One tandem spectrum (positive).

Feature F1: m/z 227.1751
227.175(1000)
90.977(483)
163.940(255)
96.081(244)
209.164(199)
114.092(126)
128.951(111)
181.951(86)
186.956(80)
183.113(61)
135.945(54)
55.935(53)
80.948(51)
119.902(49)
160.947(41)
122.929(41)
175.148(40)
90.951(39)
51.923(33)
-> Ion formula probably C12H23N2O2+. Retention 57 s.

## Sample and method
Organism: Homo sapiens
Mass spectrometer: Q Exactive
Material: blood plasma
Dataset: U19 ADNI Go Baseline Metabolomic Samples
